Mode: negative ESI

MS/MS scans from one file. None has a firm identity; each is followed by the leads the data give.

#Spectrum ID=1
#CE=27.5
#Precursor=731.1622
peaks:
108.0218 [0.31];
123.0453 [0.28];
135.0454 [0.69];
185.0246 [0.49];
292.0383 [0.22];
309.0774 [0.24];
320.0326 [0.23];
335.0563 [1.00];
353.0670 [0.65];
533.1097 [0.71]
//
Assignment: Likely formula C37H32O16 ([M-H]-, ion C37H31O16-).
Annotated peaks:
  533.1097 C28H21O11- (loss of C9H10O5)
  353.0670 C19H13O7-
  335.0563 C19H11O6-
  309.0774 C18H13O5-
  135.0454 C8H7O2-
  123.0453 C7H7O2-
  108.0218 C6H4O2-•
Chance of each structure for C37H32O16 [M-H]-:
  COc1cc(C2Oc3c(O)ccc(C=CC(=O)OC(Cc4ccc(O)c(O)c4)C(=O)O)c3C2C(=O)OC(Cc2ccc(O)c(O)c2)C(=O)O)ccc1O (10%)
  none of these (90%)

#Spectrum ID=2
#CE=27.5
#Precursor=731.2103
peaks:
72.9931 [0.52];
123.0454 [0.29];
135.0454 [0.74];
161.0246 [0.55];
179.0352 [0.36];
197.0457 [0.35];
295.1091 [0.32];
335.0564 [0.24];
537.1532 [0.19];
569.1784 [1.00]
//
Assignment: Formula candidates: C37H35N2O14- 0.10. By mass alone: 123.0454 C7H7O2-, 72.9931 C2HO3-.

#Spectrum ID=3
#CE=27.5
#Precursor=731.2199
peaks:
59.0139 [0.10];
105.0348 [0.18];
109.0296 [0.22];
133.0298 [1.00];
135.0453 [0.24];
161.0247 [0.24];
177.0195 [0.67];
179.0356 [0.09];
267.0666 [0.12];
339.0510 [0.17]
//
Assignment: Best ion formula, uncertain: C35H39O17-.
Annotated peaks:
  339.0510 C18H11O7-
  267.0666 C16H11O4-
  179.0356 C9H7O4-
  177.0195 C9H5O4-
  161.0247 C9H5O3-
  135.0453 C8H7O2-
  133.0298 C8H5O2-
  109.0296 C6H5O2-
  105.0348 C7H5O-
  59.0139 C2H3O2-

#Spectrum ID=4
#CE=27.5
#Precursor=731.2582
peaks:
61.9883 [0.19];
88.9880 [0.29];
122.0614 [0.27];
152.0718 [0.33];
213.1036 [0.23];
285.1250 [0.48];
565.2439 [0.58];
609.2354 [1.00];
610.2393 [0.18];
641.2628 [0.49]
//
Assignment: By mass alone: 152.0718 C8H10NO2-, 122.0614 C7H8NO-.

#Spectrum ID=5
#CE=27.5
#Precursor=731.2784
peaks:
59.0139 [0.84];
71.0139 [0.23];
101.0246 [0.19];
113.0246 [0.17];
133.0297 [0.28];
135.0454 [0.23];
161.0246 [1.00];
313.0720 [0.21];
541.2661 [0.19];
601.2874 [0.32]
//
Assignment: Formula candidates: C33H47O18- 0.39. By mass alone: 113.0246 C5H5O3-, 101.0246 C4H5O3-, 71.0139 C3H3O2-, 59.0139 C2H3O2-. Often a marker: 113.0246 (hexuronic acid or hexose fragment); isomers are possible.

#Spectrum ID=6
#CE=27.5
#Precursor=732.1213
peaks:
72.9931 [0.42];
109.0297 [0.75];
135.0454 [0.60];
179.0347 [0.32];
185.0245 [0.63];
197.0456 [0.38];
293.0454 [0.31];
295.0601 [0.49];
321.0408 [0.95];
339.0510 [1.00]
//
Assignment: By mass alone: 109.0297 C6H5O2-, 72.9931 C2HO3-.

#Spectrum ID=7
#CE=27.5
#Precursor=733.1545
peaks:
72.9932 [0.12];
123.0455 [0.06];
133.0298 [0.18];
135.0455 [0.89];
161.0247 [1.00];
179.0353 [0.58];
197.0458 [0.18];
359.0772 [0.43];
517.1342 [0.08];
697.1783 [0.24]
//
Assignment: Losses from the precursor: HCl to 697.1783. By mass alone: 123.0455 C7H7O2-, 72.9932 C2HO3-.

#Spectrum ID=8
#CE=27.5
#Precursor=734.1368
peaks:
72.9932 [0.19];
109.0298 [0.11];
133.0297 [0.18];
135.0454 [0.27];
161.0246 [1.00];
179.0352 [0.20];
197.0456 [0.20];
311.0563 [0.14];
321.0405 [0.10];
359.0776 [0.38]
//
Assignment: By mass alone: 109.0298 C6H5O2-, 72.9932 C2HO3-.

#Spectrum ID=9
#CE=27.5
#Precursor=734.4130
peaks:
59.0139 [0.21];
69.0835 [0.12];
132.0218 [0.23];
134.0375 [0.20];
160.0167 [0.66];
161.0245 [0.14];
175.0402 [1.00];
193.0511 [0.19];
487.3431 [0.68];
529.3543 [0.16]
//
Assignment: Formula candidates: C39H60NO12- 0.35. By mass alone: 59.0139 C2H3O2-.

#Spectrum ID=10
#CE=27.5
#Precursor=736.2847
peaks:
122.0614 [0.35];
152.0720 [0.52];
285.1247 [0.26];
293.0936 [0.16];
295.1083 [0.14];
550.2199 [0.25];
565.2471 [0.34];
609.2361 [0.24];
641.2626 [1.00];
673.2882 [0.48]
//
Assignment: By mass alone: 152.0720 C8H10NO2-, 122.0614 C7H8NO-.

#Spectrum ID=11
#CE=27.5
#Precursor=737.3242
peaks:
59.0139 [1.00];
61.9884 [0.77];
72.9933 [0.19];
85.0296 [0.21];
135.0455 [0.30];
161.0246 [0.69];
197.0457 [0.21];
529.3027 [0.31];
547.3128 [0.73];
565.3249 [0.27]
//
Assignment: Best ion formula, uncertain: C33H53O18-.
Annotated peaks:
  565.3249 C27H49O12- (loss of C6H4O6)
  547.3128 C27H47O11- (loss of C6H6O7)
  529.3027 C27H45O10-
  197.0457 C9H9O5-
  161.0246 C9H5O3-
  135.0455 C8H7O2-
  85.0296 C4H5O2-
  72.9933 C2HO3-
  59.0139 C2H3O2-

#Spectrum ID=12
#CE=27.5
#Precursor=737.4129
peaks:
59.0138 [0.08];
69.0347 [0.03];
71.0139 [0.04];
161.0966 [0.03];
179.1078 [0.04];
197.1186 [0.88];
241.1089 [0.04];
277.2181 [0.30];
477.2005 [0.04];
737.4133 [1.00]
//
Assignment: Likely formula C39H62O13 ([M-H]-, ion C39H61O13-).
Annotated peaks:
  737.4133 C39H61O13- precursor
  277.2181 C18H29O2-
  241.1089 C12H17O5-
  197.1186 C11H17O3-
  179.1078 C11H15O2-
  71.0139 C3H3O2-
  59.0138 C2H3O2-

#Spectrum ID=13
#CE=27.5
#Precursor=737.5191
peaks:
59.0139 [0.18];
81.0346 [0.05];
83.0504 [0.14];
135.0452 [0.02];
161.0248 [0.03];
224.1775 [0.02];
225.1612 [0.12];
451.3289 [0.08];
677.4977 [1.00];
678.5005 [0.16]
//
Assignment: Losses from the precursor: C2H4O2 to 677.4977. By mass alone: 83.0504 C5H7O-, 81.0346 C5H5O-, 59.0139 C2H3O2-.

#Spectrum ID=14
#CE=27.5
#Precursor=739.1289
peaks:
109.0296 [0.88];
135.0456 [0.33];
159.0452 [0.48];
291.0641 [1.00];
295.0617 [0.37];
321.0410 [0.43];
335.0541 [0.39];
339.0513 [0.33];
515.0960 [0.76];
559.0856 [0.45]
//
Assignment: Formula candidates: C31H32O19P- 0.41. By mass alone: 109.0296 C6H5O2-.

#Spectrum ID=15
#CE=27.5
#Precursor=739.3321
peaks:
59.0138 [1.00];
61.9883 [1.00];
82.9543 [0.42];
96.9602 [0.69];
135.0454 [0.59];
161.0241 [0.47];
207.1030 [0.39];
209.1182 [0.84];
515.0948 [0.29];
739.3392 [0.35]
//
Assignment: By mass alone: 59.0138 C2H3O2-.

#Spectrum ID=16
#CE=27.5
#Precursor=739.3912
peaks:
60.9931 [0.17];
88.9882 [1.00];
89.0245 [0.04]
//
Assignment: Best ion formula, uncertain: C38H59O14-.
Annotated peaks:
  89.0245 C3H5O3-
  88.9882 C2HO4-
  60.9931 CHO3-

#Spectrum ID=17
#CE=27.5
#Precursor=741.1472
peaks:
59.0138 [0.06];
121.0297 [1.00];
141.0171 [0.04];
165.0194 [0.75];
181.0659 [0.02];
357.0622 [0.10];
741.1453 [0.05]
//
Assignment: [M-H]- of C38H30O16; best candidate, uncertain: O=C(O)c1ccc(C(=O)OCCOC(=O)c2ccc(C(=O)OCCOC(=O)c3ccc(C(=O)OCCOC(=O)c4ccc(C(=O)O)cc4)cc3)cc2)cc1.
Annotated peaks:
  741.1453 C38H29O16- precursor
  357.0622 C18H13O8-
  165.0194 C8H5O4-
  121.0297 C7H5O2-
  59.0138 C2H3O2-
Chance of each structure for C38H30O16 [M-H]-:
  O=C(O)c1ccc(C(=O)OCCOC(=O)c2ccc(C(=O)OCCOC(=O)c3ccc(C(=O)OCCOC(=O)c4ccc(C(=O)O)cc4)cc3)cc2)cc1 (56%)
  O=C(O)c1cccc(C(=O)OCCOC(=O)c2cccc(C(=O)OCCOC(=O)c3cccc(C(=O)OCCOC(=O)c4cccc(C(=O)O)c4)c3)c2)c1 (in silico) (3%)
  none of these (41%)

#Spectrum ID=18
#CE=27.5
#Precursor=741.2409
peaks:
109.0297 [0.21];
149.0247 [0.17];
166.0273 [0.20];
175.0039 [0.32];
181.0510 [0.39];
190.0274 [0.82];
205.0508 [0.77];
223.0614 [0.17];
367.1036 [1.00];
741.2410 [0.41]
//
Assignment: Formula candidates: C37H41O16- 0.69. If right, neutral C37H42O16, [M-H]-. If C37H41O16-: fragments: 367.1036 C17H19O9-, 223.0614 C11H11O5-, 205.0508 C11H9O4-, 181.0510 C9H9O4-, 149.0247 C8H5O3-, 109.0297 C6H5O2-.

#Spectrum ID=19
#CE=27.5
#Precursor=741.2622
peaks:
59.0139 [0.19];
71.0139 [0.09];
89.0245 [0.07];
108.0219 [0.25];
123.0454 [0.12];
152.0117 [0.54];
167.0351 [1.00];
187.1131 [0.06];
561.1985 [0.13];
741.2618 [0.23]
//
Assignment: Likely formula C34H46O18 ([M-H]-, ion C34H45O18-).
Annotated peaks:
  741.2618 C34H45O18- precursor
  561.1985 C28H33O12- (loss of C6H12O6)
  187.1131 C13H15O-
  167.0351 C8H7O4-
  152.0117 C7H4O4-•
  123.0454 C7H7O2-
  108.0219 C6H4O2-•
  89.0245 C3H5O3-
  71.0139 C3H3O2-
  59.0139 C2H3O2-

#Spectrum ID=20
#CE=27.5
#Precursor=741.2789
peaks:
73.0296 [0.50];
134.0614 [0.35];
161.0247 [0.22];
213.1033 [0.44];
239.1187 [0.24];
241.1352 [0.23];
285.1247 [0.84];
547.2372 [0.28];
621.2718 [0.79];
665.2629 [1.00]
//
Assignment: By mass alone: 73.0296 C3H5O2-.

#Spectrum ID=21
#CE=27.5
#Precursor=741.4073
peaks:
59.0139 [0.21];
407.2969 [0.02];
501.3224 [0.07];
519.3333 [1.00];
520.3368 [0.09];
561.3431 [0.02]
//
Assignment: Tentatively CC1CCC2(C(=O)OC3OC(CO)C(O)C(O)C3O)CCC3(C)C(=CCC4C5(C)CC(O)C(O)C(CO)(CO)C5CCC43C)C2C1(C)O or a related isomer (C36H58O12, [M+CH3COO]-).
Annotated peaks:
  519.3333 C30H47O7-
  501.3224 C30H45O6-
  59.0139 C2H3O2-
Chance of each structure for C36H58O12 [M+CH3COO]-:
  CC1(C)CCC2(C(=O)OC3OC(CO)C(O)C(O)C3O)CCC3(C)C(=CCC4C5(C)CC(O)C(O)C(CO)(CO)C5CCC43C)C2C1O (4%)
  CC1CCC2(C(=O)OC3OC(CO)C(O)C(O)C3O)CCC3(C)C(=CCC4C5(C)CC(O)C(O)C(CO)(CO)C5CCC43C)C2C1(C)O (4%)
  CC1(O)C(CO)CCC2(C(=O)OC3OC(CO)C(O)C(O)C3O)CCC3(C)C(=CCC4C5(C)CC(O)C(O)C(C)(CO)C5CCC43C)C21 (3%)
  none of these (89%)

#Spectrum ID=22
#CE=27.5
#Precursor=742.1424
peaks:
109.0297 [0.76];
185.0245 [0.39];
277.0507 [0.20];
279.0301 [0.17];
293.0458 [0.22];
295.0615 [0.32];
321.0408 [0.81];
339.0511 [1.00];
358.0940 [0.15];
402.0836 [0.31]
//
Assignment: Formula candidates: C37H28NO16- 0.10. By mass alone: 109.0297 C6H5O2-.

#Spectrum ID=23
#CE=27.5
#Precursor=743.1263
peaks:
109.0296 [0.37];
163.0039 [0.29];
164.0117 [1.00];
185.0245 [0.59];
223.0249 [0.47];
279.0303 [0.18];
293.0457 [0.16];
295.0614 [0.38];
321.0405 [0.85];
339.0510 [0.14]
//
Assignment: Formula candidates: C37H27O17- 0.66. If right, neutral C37H28O17, [M-H]-. If C37H27O17-: main product ions: 339.0510 C18H11O7-, 295.0614 C17H11O5-, 293.0457 C17H9O5-, 223.0249 C10H7O6-, 109.0296 C6H5O2-.

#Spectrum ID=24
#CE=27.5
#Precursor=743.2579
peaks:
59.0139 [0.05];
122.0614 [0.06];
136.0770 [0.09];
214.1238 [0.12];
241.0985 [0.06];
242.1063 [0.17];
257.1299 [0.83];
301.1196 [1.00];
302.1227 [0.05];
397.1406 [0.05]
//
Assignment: By mass alone: 136.0770 C8H10NO-, 122.0614 C7H8NO-, 59.0139 C2H3O2-.

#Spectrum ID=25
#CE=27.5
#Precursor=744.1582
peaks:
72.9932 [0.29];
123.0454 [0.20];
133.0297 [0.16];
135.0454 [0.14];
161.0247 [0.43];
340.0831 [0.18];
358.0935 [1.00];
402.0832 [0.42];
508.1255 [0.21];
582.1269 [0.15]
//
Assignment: By mass alone: 123.0454 C7H7O2-, 72.9932 C2HO3-.

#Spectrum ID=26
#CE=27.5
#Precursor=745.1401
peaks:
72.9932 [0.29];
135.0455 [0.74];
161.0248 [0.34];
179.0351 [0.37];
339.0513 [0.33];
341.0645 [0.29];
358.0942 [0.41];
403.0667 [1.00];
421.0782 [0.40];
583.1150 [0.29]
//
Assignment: Best ion formula, uncertain: C37H29O17-.
Annotated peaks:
  421.0782 C19H17O11-
  403.0667 C19H15O10-
  339.0513 C18H11O7-
  179.0351 C9H7O4-
  161.0248 C9H5O3-
  135.0455 C8H7O2-
  72.9932 C2HO3-

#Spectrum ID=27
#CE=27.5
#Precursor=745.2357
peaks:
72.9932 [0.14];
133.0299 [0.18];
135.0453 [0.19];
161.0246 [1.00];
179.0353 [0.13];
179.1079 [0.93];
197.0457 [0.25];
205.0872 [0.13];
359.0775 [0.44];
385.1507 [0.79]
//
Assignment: Best ion formula, uncertain: C36H41O17-.
Annotated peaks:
  385.1507 C18H25O9-
  359.0775 C18H15O8-
  205.0872 C12H13O3-
  197.0457 C9H9O5-
  179.1079 C11H15O2-
  179.0353 C9H7O4-
  161.0246 C9H5O3-
  135.0453 C8H7O2-
  133.0299 C8H5O2-
  72.9932 C2HO3-

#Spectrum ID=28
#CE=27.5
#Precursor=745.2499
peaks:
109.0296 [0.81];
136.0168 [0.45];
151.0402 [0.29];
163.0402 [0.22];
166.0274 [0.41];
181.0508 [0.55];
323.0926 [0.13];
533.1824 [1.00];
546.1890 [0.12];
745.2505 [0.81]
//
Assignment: Formula candidates: C40H41O14- 0.81. If right, neutral C40H42O14, [M-H]-. If C40H41O14-: peaks explained: 533.1824 C30H29O9-, 323.0926 C19H15O5-, 181.0508 C9H9O4-, 163.0402 C9H7O3-, 151.0402 C8H7O3-, 109.0296 C6H5O2-.

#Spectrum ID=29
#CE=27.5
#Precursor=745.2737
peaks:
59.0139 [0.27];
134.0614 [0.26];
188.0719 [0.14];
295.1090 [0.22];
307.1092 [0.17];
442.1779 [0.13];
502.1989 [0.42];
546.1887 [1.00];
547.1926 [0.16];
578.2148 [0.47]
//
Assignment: By mass alone: 59.0139 C2H3O2-.

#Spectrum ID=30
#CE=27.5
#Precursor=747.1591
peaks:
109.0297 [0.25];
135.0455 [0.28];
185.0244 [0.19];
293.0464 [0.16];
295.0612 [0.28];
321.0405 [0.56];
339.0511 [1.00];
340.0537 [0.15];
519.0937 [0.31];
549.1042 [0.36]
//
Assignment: Tentatively COC(=O)C(Cc1cc(O)c(O)c(O)c1)OC(=O)C=Cc1ccc(O)c2c1C(C(=O)OC(Cc1ccc(O)c(O)c1)C(=O)O)C(c1ccc(O)c(O)c1)O2 or a related isomer (C37H32O17, [M-H]-).
Annotated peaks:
  549.1042 C28H21O12- (loss of C9H10O5)
  519.0937 C27H19O11-
  339.0511 C18H11O7-
  295.0612 C17H11O5-
  293.0464 C17H9O5-
  135.0455 C8H7O2-
  109.0297 C6H5O2-

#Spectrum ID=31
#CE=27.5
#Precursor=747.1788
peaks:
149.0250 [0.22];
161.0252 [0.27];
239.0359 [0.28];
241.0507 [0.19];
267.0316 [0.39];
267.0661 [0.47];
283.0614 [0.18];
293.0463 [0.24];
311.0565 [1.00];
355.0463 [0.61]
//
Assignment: No confident match or formula.

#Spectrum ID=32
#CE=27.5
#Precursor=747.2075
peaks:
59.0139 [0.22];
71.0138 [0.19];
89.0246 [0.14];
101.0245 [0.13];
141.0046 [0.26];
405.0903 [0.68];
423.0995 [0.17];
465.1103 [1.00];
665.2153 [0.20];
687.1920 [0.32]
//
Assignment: By mass alone: 101.0245 C4H5O3-, 89.0246 C3H5O3-, 71.0138 C3H3O2-, 59.0139 C2H3O2-.

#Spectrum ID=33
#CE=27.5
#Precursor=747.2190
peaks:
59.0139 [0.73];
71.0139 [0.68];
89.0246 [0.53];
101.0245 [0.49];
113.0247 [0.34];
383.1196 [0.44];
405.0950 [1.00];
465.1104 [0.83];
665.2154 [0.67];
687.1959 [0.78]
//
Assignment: By mass alone: 113.0247 C5H5O3-, 101.0245 C4H5O3-, 89.0246 C3H5O3-, 71.0139 C3H3O2-, 59.0139 C2H3O2-. Often a marker: 113.0247 (hexuronic acid or hexose fragment), 89.0246 (lactate); isomers are possible.

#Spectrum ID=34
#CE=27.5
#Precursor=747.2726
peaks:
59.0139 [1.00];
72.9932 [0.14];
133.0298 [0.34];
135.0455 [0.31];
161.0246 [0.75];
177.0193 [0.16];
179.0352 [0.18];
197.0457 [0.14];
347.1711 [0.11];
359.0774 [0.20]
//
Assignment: Formula candidates: C33H47O19- 0.79; C34H43N4O15- 0.16. If C33H47O19-: fragment formulas: 359.0774 C18H15O8-, 347.1711 C16H27O8-, 197.0457 C9H9O5-, 179.0352 C9H7O4-, 177.0193 C9H5O4-, 161.0246 C9H5O3-, 135.0455 C8H7O2-, 133.0298 C8H5O2-, 72.9932 C2HO3-, 59.0139 C2H3O2-.
